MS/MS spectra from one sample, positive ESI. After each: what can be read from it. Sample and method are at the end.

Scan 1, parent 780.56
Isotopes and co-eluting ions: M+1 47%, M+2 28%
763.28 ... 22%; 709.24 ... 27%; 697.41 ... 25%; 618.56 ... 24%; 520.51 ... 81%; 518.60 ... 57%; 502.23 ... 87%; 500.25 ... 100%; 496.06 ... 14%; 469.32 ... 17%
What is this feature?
Best ion formula, uncertain: C42H80NNaO8P+. This ion alone may not settle the call. Elutes at 2196 s. Energy setting: 35.

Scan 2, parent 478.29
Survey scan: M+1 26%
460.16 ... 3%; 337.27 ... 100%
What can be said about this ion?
Best ion formula, uncertain: C23H45NO7P+. Elutes at 2221 s. Energy setting: 35.

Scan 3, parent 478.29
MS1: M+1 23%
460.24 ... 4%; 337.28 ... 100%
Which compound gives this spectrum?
Best ion formula, uncertain: C23H45NO7P+. (p = 0.72). Elutes at 2232 s. Energy setting: 35.

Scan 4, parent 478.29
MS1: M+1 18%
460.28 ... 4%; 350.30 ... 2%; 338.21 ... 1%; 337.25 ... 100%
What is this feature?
Tentatively the lipid LPE 18:2 (C23H44NO7P, [M+H]+). A better scan would help confirm this. (p = 0.67). Elutes at 2234 s. Energy setting: 35.

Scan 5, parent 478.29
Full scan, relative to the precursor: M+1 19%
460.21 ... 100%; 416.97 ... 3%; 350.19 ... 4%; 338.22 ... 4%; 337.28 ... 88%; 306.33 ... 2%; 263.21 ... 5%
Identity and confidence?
Best ion formula, uncertain: C23H45NO7P+. A better scan would help confirm this. Elutes at 2263 s. Energy setting: 35.

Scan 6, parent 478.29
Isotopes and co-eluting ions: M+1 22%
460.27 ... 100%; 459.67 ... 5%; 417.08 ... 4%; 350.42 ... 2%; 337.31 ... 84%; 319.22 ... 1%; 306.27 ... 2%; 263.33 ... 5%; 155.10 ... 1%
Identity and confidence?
Best ion formula, uncertain: C23H45NO7P+. A better scan would help confirm this. Elutes at 2264 s. Energy setting: 35.

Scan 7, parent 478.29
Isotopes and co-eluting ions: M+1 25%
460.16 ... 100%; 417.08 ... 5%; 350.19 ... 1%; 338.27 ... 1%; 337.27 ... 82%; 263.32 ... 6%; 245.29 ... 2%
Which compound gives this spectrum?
Best ion formula, uncertain: C23H45NO7P+. A better scan would help confirm this. Elutes at 2265 s. Energy setting: 35.

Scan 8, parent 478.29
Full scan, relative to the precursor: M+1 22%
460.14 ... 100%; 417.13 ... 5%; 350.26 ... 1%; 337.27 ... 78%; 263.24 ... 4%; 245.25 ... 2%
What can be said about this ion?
Best ion formula, uncertain: C23H45NO7P+. A better scan would help confirm this. Elutes at 2266 s. Energy setting: 35.

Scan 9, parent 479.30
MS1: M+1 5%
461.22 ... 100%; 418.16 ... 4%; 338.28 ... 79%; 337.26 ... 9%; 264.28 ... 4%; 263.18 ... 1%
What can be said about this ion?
Best ion formula, uncertain: C23H45NO7P+. What was isolated is the M+1 isotope of that ion. Elutes at 2269 s. Energy setting: 35.

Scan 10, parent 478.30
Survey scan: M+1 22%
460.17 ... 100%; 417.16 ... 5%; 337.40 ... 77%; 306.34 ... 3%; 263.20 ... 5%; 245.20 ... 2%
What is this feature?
Best ion formula, uncertain: C23H45NO7P+. A better scan would help confirm this. Elutes at 2270 s. Energy setting: 35.

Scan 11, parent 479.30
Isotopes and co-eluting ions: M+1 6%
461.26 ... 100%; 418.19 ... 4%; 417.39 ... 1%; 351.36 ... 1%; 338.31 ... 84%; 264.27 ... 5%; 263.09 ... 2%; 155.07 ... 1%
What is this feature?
Best ion formula, uncertain: C23H45NO7P+. What was isolated is the M+1 isotope of that ion. Elutes at 2270 s. Energy setting: 35.

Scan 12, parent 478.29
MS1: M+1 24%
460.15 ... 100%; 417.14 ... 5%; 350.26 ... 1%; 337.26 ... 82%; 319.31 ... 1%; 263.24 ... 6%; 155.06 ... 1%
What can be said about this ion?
Best ion formula, uncertain: C23H45NO7P+. A better scan would help confirm this. Elutes at 2271 s. Energy setting: 35.

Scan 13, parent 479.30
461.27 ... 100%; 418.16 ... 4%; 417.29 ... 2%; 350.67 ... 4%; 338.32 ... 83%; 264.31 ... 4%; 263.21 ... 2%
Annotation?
Best ion formula, uncertain: C23H45NO7P+. What was isolated is the M+1 isotope of that ion. (p = 0.63). Elutes at 2272 s. Energy setting: 35.

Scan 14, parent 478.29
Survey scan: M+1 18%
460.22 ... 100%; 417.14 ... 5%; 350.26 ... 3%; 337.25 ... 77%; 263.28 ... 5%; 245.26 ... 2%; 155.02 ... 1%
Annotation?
Best ion formula, uncertain: C23H45NO7P+. A better scan would help confirm this. Elutes at 2273 s. Energy setting: 35.

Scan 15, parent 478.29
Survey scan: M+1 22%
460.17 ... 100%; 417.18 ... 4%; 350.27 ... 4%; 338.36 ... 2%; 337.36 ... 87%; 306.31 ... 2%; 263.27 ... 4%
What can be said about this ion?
Best ion formula, uncertain: C23H45NO7P+. A better scan would help confirm this. Elutes at 2274 s. Energy setting: 35.

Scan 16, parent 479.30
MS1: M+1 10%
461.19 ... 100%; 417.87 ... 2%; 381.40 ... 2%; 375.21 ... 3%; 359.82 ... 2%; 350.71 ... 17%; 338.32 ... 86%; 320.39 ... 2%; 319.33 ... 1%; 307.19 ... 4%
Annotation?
Best ion formula, uncertain: C23H45NO7P+. What was isolated is the M+1 isotope of that ion. Elutes at 2275 s. Energy setting: 35.

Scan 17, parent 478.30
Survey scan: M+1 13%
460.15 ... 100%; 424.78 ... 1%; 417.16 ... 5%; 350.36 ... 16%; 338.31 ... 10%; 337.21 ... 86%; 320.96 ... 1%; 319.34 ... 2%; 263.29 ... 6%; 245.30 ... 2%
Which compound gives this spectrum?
Best ion formula, uncertain: C23H45NO7P+. A better scan would help confirm this. Elutes at 2277 s. Energy setting: 35.

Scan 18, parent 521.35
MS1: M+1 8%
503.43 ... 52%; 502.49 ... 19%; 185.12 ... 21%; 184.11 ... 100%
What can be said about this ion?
Tentatively the lipid LPC 18:2 (C26H50NO7P, [M+H]+). What was isolated is the M+1 isotope of that ion. (p = 0.54). Elutes at 2324 s. Energy setting: 35.

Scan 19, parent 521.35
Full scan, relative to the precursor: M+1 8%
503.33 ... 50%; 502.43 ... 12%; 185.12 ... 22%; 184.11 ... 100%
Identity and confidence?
Best ion formula, uncertain: C26H51NO7P+. What was isolated is the M+1 isotope of that ion. Elutes at 2325 s. Energy setting: 35.

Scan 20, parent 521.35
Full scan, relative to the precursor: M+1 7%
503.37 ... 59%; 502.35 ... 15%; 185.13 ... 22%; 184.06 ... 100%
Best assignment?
Best ion formula, uncertain: C26H51NO7P+. What was isolated is the M+1 isotope of that ion. Elutes at 2326 s. Energy setting: 35.

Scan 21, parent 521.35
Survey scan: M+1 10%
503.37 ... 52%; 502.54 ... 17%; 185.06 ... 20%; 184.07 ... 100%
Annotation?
Best ion formula, uncertain: C26H51NO7P+. What was isolated is the M+1 isotope of that ion. Elutes at 2328 s. Energy setting: 35.

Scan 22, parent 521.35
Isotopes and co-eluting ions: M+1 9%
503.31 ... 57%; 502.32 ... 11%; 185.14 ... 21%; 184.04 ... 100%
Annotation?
Tentatively the lipid LPC 18:2 (C26H50NO7P, [M+H]+). What was isolated is the M+1 isotope of that ion. (p = 0.61). Elutes at 2331 s. Energy setting: 35.

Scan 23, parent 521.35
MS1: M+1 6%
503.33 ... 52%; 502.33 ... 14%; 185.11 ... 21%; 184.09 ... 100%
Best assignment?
Best ion formula, uncertain: C26H51NO7P+. What was isolated is the M+1 isotope of that ion. Elutes at 2333 s. Energy setting: 35.

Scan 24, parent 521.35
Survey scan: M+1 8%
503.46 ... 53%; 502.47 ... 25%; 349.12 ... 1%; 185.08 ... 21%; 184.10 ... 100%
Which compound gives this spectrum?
Tentatively the lipid LPC 18:2 (C26H50NO7P, [M+H]+). What was isolated is the M+1 isotope of that ion. (p = 0.63). Elutes at 2335 s. Energy setting: 35.

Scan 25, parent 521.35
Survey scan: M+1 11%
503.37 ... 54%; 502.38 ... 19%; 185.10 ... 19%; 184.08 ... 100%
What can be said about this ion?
Best ion formula, uncertain: C26H51NO7P+. What was isolated is the M+1 isotope of that ion. Elutes at 2336 s. Energy setting: 35.

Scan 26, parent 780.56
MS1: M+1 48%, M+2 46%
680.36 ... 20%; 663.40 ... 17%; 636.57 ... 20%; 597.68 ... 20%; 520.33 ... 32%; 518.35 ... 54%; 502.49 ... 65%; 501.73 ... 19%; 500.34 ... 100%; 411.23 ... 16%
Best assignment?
Best ion formula, uncertain: C42H80NNaO8P+. Elutes at 2339 s. Energy setting: 35.

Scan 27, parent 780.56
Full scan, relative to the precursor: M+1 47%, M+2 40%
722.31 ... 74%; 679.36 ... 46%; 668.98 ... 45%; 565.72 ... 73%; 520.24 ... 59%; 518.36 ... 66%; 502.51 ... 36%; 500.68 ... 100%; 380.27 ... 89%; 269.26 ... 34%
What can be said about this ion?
Best ion formula, uncertain: C42H80NNaO8P+. This ion alone may not settle the call. Elutes at 2343 s. Energy setting: 35.

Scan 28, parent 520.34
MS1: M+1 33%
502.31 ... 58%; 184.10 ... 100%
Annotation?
Best ion formula, uncertain: C26H51NO7P+. A better scan would help confirm this. (p = 0.80). Elutes at 2344 s. Energy setting: 35.

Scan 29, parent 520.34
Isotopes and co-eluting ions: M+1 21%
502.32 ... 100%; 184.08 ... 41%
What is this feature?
Best ion formula, uncertain: C26H51NO7P+. A better scan would help confirm this. Elutes at 2372 s. Energy setting: 35.

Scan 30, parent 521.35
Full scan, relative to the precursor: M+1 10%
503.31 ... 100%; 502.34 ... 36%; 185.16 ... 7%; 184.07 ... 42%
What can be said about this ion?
Tentatively the lipid LPC 18:2 (C26H51NO7P, [M]+). What was isolated is the M+1 isotope of that ion. (p = 0.63). Elutes at 2378 s. Energy setting: 35.

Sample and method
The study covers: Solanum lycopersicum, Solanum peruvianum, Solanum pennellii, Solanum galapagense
Instrument: LTQ-FT (Thermo Fisher Scientific)
This injection: tissue: fruit; organism: Solanum pennellii; cultivar: LA0716
Title: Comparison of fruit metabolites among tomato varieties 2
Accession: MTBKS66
